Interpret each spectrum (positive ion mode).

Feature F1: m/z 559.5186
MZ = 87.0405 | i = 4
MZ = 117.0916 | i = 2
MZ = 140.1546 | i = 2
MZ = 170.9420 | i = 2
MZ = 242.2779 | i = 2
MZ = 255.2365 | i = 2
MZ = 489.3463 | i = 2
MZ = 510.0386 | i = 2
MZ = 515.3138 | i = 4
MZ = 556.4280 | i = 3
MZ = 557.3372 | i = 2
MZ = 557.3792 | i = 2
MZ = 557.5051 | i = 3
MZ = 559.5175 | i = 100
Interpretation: Tentative composition C34H68N2NaO2+. Another ion of the same compound would help confirm this. Observed at 625 s.

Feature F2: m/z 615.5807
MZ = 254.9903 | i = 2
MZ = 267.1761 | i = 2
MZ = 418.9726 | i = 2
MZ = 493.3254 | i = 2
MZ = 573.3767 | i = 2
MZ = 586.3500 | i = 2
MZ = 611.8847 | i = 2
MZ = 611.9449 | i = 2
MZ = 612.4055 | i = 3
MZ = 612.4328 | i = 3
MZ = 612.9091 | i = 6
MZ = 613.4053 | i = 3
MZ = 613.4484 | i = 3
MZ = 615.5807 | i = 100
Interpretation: Tentative composition C38H76N2NaO2+. Another ion of the same compound would help confirm this. Observed at 650 s.

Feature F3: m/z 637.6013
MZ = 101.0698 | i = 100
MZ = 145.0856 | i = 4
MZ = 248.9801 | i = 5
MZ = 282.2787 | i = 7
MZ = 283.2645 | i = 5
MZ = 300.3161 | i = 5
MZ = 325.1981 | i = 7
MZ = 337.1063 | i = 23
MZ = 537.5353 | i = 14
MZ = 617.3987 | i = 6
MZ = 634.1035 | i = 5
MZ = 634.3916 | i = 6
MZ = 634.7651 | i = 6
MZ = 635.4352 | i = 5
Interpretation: Likely inorganic or metal-containing ion. This scan alone may not settle the call. (p = 0.76). Observed at 629 s.

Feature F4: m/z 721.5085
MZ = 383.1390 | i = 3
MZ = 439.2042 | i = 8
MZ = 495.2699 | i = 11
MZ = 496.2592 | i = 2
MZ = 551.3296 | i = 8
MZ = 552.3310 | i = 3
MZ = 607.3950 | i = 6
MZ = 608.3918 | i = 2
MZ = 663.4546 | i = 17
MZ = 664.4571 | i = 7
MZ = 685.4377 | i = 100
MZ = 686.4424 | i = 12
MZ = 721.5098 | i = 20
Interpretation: Tentative composition C44H70N2O4P+. Another ion of the same compound would help confirm this. Some main peaks are unassigned, so the spectrum may be mixed. Observed at 619 s.

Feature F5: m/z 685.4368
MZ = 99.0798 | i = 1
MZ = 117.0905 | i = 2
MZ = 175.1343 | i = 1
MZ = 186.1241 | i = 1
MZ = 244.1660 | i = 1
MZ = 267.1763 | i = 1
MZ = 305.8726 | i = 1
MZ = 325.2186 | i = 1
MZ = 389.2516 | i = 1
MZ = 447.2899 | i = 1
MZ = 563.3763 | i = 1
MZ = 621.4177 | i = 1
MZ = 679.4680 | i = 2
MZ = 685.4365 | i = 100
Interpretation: Tentative composition C42H63NaO4P+. Another ion of the same compound would help confirm this. Observed at 617 s.

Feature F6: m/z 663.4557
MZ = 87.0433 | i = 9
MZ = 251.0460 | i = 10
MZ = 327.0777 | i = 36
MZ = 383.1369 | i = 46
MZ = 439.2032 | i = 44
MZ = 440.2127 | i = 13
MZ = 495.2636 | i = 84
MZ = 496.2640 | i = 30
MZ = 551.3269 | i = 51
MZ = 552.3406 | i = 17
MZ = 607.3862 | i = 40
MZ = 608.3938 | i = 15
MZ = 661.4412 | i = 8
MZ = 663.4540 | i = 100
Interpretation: Likely Tris(2,4-di-tert-butylphenyl)phosphate, CC(C)(C)c1ccc(OP(=O)(Oc2ccc(C(C)(C)C)cc2C(C)(C)C)Oc2ccc(C(C)(C)C)cc2C(C)(C)C)c(C(C)(C)C)c1 (C42H63O4P, [M+H]+). Class: Organic phosphoric acids and derivatives. (p = 0.79). Observed at 617 s.
Candidates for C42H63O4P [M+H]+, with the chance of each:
- Tris(2,4-di-tert-butylphenyl)phosphate, CC(C)(C)c1ccc(OP(=O)(Oc2ccc(C(C)(C)C)cc2C(C)(C)C)Oc2ccc(C(C)(C)C)cc2C(C)(C)C)c(C(C)(C)C)c1, p=0.79
- something else, p=0.21
Peak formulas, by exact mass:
- 251.0460 = C12H12O4P+
- 327.0777 = C18H16O4P+
- 439.2032 = C26H32O4P+
- 440.2127 = C26H33O4P+•
- 495.2636 = C30H40O4P+
- 551.3269 = C34H48O4P+
- 663.4540 = C42H64O4P+ precursor

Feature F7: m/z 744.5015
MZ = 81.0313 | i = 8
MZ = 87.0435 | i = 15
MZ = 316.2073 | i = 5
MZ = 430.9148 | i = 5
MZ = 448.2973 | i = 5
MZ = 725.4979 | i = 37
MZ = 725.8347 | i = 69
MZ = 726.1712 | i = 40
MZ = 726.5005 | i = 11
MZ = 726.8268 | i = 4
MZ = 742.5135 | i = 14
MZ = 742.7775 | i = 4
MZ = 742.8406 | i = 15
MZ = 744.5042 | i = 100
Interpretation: Low-mass fragments fit 87.0435 C4H7O2+. Observed at 659 s.

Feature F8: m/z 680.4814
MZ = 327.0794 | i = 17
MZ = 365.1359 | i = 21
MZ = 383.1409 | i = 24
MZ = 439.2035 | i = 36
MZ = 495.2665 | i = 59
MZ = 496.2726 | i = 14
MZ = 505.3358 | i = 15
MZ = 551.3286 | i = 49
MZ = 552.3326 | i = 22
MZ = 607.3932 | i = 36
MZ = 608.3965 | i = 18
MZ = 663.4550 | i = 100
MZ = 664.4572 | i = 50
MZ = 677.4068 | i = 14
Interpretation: Likely Tris(2,4-di-tert-butylphenyl)phosphate, CC(C)(C)c1ccc(OP(=O)(Oc2ccc(C(C)(C)C)cc2C(C)(C)C)Oc2ccc(C(C)(C)C)cc2C(C)(C)C)c(C(C)(C)C)c1 (C42H63O4P, [M+NH4]+). Class: Organic phosphoric acids and derivatives. (p = 0.74). Observed at 618 s.
Candidates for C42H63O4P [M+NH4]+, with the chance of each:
- Tris(2,4-di-tert-butylphenyl)phosphate, CC(C)(C)c1ccc(OP(=O)(Oc2ccc(C(C)(C)C)cc2C(C)(C)C)Oc2ccc(C(C)(C)C)cc2C(C)(C)C)c(C(C)(C)C)c1, p=0.74
- something else, p=0.26
Peak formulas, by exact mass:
- 383.1409 = C22H24O4P+
- 439.2035 = C26H32O4P+
- 495.2665 = C30H40O4P+
- 551.3286 = C34H48O4P+
- 607.3932 = C38H56O4P+
- 663.4550 = C42H64O4P+

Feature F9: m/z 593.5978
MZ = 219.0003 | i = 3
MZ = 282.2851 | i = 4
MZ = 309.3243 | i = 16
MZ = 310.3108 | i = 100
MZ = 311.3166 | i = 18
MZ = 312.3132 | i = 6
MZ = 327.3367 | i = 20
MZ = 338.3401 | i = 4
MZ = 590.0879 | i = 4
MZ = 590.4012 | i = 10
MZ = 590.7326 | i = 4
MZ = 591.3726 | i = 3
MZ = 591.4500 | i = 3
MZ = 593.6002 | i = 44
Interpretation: [M+H]+ of C38H76N2O2; probably CCCCCCCCCCCCCCCCCC(=O)NCCNC(=O)CCCCCCCCCCCCCCCCC or a near isomer. Class: Fatty Acyls. (p = 0.72). Observed at 654 s.
Candidates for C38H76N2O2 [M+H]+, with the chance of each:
- CCCCCCCCCCCCCCCCCC(=O)NCCNC(=O)CCCCCCCCCCCCCCCCC, p=0.72
- something else, p=0.28
Peak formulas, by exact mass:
- 309.3243 = C20H41N2+
- 310.3108 = C20H40NO+
- 327.3367 = C20H43N2O+
- 338.3401 = C22H44NO+
- 593.6002 = C38H77N2O2+ precursor

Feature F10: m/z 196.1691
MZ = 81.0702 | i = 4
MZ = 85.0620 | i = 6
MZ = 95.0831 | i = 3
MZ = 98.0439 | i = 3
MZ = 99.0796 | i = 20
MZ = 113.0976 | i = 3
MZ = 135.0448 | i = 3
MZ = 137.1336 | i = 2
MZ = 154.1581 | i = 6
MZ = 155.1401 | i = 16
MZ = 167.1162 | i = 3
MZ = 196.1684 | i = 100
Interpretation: The ion is C12H22NO+. This scan alone may not settle the call. Observed at 661 s.

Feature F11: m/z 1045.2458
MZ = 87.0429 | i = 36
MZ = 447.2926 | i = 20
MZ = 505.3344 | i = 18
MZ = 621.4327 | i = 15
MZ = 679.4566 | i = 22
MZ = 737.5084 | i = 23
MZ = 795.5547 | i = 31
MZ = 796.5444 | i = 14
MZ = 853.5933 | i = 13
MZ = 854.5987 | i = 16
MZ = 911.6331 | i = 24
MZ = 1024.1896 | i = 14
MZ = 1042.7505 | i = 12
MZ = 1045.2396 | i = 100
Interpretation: Unassigned. Observed at 634 s.

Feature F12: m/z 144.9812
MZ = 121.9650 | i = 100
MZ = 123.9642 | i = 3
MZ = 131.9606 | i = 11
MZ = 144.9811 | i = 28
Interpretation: Likely inorganic or metal-containing ion. (p = 0.80). Observed at 663 s.

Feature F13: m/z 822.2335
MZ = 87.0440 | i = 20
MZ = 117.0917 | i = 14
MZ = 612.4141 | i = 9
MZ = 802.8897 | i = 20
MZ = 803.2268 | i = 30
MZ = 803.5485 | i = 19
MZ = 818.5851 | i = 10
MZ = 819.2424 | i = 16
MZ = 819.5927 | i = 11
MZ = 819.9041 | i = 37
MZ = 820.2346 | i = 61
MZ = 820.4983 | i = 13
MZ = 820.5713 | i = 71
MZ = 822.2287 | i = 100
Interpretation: Low-mass fragments fit 117.0917 C6H13O2+, 87.0440 C4H7O2+. Observed at 646 s.

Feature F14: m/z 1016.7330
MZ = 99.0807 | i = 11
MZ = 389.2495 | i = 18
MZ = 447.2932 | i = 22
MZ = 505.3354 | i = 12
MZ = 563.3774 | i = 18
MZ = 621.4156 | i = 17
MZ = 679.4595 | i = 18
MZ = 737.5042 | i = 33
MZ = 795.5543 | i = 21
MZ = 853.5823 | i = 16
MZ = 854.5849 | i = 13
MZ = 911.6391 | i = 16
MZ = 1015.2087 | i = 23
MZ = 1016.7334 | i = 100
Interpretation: Low-mass fragments fit 99.0807 C6H11O+. Observed at 623 s.

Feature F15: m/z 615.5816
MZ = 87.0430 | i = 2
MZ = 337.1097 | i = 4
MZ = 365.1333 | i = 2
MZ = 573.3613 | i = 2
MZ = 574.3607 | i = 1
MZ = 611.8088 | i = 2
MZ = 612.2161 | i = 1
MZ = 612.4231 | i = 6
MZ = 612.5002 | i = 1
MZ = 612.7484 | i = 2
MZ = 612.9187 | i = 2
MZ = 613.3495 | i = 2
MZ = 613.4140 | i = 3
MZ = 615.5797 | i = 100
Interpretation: Tentative composition C38H76N2NaO2+. Another ion of the same compound would help confirm this. Observed at 651 s.

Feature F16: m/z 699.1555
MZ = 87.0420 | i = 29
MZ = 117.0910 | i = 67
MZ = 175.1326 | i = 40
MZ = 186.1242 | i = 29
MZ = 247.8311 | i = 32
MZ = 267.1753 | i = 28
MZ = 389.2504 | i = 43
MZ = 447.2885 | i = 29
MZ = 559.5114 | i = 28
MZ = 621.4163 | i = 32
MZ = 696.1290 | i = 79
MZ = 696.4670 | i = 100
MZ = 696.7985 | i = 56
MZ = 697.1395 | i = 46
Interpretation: Low-mass fragments fit 117.0910 C6H13O2+. Observed at 631 s.

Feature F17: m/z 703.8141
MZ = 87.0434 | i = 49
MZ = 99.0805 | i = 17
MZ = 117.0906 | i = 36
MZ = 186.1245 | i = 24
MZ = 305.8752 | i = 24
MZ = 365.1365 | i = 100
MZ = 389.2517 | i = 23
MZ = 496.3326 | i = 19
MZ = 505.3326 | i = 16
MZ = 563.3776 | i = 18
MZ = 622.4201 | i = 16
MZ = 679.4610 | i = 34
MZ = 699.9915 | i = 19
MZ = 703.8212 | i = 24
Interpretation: Low-mass fragments fit 99.0805 C6H11O+, 87.0434 C4H7O2+. Observed at 630 s.

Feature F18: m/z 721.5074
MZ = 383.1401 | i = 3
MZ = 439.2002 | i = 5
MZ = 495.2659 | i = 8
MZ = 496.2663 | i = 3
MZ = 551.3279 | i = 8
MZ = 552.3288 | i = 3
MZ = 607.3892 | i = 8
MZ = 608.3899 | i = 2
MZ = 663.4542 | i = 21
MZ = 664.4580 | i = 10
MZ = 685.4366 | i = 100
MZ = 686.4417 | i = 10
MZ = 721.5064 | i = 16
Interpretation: Tentative composition C44H70N2O4P+. Another ion of the same compound would help confirm this. Some main peaks are unassigned, so the spectrum may be mixed. Observed at 617 s.

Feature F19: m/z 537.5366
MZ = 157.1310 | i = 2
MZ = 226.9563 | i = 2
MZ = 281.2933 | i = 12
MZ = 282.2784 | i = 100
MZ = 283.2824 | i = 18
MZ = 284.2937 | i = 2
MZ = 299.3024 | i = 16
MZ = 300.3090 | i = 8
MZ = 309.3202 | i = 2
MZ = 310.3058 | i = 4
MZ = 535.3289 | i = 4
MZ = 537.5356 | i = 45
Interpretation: Tentatively N-[2-(hexadecanoylamino)ethyl]hexadecanamide, CCCCCCCCCCCCCCCC(=O)NCCNC(=O)CCCCCCCCCCCCCCC or a related isomer (C34H68N2O2, [M+H]+). This scan alone may not settle the call. (p = 0.70). Observed at 626 s.
Candidates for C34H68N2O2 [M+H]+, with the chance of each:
- N-[2-(hexadecanoylamino)ethyl]hexadecanamide, CCCCCCCCCCCCCCCC(=O)NCCNC(=O)CCCCCCCCCCCCCCC, p=0.70
- something else, p=0.30
Peak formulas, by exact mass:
- 281.2933 = C18H37N2+
- 282.2784 = C18H36NO+
- 537.5356 = C34H69N2O2+ precursor

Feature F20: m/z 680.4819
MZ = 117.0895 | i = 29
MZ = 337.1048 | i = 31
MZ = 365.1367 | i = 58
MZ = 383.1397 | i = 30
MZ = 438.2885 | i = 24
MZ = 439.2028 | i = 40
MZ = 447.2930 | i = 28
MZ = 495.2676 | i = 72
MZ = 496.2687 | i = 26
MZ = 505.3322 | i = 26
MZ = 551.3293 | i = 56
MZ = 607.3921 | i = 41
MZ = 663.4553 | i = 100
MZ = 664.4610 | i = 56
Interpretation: Likely Tris(2,4-di-tert-butylphenyl)phosphate, CC(C)(C)c1ccc(OP(=O)(Oc2ccc(C(C)(C)C)cc2C(C)(C)C)Oc2ccc(C(C)(C)C)cc2C(C)(C)C)c(C(C)(C)C)c1 (C42H63O4P, [M+NH4]+). This scan alone may not settle the call. (p = 0.71). Observed at 619 s.
Candidates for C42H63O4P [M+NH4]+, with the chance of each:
- Tris(2,4-di-tert-butylphenyl)phosphate, CC(C)(C)c1ccc(OP(=O)(Oc2ccc(C(C)(C)C)cc2C(C)(C)C)Oc2ccc(C(C)(C)C)cc2C(C)(C)C)c(C(C)(C)C)c1, p=0.71
- something else, p=0.29
Peak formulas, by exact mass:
- 383.1397 = C22H24O4P+
- 438.2885 = C25H43O4P+•
- 439.2028 = C26H32O4P+
- 495.2676 = C30H40O4P+
- 551.3293 = C34H48O4P+
- 607.3921 = C38H56O4P+
- 663.4553 = C42H64O4P+
- 664.4610 = C42H65O4P+•

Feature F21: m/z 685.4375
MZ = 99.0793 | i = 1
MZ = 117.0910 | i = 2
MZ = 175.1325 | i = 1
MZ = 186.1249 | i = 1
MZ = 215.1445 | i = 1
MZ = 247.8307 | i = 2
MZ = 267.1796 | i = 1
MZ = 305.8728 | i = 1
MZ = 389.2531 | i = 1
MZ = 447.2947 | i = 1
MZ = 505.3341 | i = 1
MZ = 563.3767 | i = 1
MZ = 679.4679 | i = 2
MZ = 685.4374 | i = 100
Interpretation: Tentative composition C42H63NaO4P+. Another ion of the same compound would help confirm this. Observed at 619 s.

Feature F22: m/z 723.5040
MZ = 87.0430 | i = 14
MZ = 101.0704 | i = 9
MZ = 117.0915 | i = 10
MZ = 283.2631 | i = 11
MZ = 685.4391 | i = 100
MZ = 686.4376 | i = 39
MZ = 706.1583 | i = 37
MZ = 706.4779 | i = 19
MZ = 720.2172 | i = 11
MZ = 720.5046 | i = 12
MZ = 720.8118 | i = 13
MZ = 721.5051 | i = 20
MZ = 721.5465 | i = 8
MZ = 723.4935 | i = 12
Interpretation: Precursor loses NH3 to 706.4779. Low-mass fragments fit 117.0915 C6H13O2+, 101.0704 C4H9N2O+, 87.0430 C4H7O2+. Observed at 641 s.

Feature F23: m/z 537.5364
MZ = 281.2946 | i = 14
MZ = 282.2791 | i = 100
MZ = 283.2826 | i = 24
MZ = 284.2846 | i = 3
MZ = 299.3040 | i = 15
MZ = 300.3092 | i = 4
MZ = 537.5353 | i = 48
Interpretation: Tentatively N-[2-(hexadecanoylamino)ethyl]hexadecanamide, CCCCCCCCCCCCCCCC(=O)NCCNC(=O)CCCCCCCCCCCCCCC or a related isomer (C34H68N2O2, [M+H]+). Class: Fatty Acyls. (p = 0.68). Observed at 628 s.
Candidates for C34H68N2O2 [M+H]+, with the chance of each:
- N-[2-(hexadecanoylamino)ethyl]hexadecanamide, CCCCCCCCCCCCCCCC(=O)NCCNC(=O)CCCCCCCCCCCCCCC, p=0.68
- something else, p=0.32
Peak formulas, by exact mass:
- 281.2946 = C18H37N2+
- 282.2791 = C18H36NO+
- 299.3040 = C18H39N2O+
- 537.5353 = C34H69N2O2+ precursor

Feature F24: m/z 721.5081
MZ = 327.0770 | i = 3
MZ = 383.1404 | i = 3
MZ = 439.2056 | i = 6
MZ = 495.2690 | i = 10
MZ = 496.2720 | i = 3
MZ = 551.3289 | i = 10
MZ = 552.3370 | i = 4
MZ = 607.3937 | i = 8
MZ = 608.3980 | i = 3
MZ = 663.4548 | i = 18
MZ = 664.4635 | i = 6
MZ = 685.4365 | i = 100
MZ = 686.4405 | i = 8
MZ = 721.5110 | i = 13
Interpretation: Tentative composition C44H70N2O4P+. Another ion of the same compound would help confirm this. Some main peaks are unassigned, so the spectrum may be mixed. Observed at 618 s.

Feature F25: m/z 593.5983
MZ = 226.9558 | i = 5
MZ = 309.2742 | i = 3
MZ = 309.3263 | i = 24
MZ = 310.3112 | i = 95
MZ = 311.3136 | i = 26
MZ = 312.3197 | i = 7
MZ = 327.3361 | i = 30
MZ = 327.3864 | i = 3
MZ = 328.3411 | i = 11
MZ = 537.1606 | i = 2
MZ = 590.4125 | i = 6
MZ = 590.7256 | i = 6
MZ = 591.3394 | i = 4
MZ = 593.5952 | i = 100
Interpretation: Tentatively CCCCCCCCCCCCCCCCCC(=O)NCCNC(=O)CCCCCCCCCCCCCCCCC or a related isomer (C38H76N2O2, [M+H]+). This scan alone may not settle the call. (p = 0.62). Observed at 655 s.
Candidates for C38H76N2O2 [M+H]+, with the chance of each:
- CCCCCCCCCCCCCCCCCC(=O)NCCNC(=O)CCCCCCCCCCCCCCCCC, p=0.62
- CC(C)CCCCCCCCCCCCCCC(=O)NCCNC(=O)CCCCCCCCCCCCCCC(C)C, p=0.07
- something else, p=0.31
Peak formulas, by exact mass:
- 309.3263 = C20H41N2+
- 310.3112 = C20H40NO+
- 327.3361 = C20H43N2O+
- 593.5952 = C38H77N2O2+ precursor

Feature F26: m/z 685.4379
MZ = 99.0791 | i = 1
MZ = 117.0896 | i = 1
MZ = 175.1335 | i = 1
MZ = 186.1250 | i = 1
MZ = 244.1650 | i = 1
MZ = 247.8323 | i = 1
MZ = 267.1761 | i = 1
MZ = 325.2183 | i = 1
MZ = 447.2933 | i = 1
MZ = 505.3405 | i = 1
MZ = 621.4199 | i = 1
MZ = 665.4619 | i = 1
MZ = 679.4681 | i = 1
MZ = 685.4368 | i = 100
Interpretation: Tentative composition C42H63NaO4P+. Another ion of the same compound would help confirm this. Observed at 618 s.

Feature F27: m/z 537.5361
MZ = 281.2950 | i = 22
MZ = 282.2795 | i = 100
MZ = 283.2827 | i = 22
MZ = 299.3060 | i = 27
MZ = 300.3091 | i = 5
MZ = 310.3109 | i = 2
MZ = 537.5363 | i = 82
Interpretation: Tentatively N-[2-(hexadecanoylamino)ethyl]hexadecanamide, CCCCCCCCCCCCCCCC(=O)NCCNC(=O)CCCCCCCCCCCCCCC or a related isomer (C34H68N2O2, [M+H]+). Class: Fatty Acyls. (p = 0.68). Observed at 629 s.
Candidates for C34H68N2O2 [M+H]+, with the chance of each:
- N-[2-(hexadecanoylamino)ethyl]hexadecanamide, CCCCCCCCCCCCCCCC(=O)NCCNC(=O)CCCCCCCCCCCCCCC, p=0.68
- something else, p=0.32
Peak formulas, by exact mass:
- 281.2950 = C18H37N2+
- 282.2795 = C18H36NO+
- 299.3060 = C18H39N2O+
- 537.5363 = C34H69N2O2+ precursor

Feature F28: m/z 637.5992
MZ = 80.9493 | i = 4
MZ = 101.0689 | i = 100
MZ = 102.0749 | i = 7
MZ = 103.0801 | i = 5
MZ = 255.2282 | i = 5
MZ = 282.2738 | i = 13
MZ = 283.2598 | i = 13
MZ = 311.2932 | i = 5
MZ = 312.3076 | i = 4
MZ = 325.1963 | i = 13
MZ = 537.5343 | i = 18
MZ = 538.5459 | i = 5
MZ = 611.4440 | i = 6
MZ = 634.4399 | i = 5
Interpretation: Likely inorganic or metal-containing ion. This scan alone may not settle the call. (p = 0.77). Observed at 630 s.

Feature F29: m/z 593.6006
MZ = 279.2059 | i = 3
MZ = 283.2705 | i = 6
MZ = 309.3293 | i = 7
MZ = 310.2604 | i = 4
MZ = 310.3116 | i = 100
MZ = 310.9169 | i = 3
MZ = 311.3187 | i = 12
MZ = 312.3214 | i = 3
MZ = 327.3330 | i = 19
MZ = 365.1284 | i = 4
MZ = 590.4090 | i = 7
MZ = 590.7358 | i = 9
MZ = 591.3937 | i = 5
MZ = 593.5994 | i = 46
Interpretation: Tentatively CCCCCCCCCCCCCCCCCC(=O)NCCNC(=O)CCCCCCCCCCCCCCCCC or a related isomer (C38H76N2O2, [M+H]+). This scan alone may not settle the call. (p = 0.66). Observed at 653 s.
Candidates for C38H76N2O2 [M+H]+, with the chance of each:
- CCCCCCCCCCCCCCCCCC(=O)NCCNC(=O)CCCCCCCCCCCCCCCCC, p=0.66
- CC(C)CCCCCCCCCCCCCCC(=O)NCCNC(=O)CCCCCCCCCCCCCCC(C)C, p=0.06
- something else, p=0.28
Peak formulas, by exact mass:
- 310.3116 = C20H40NO+
- 593.5994 = C38H77N2O2+ precursor

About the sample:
Source: Homo sapiens
Acquired on: maXis
Material: feces
Title: Danone fermentation study
MassIVE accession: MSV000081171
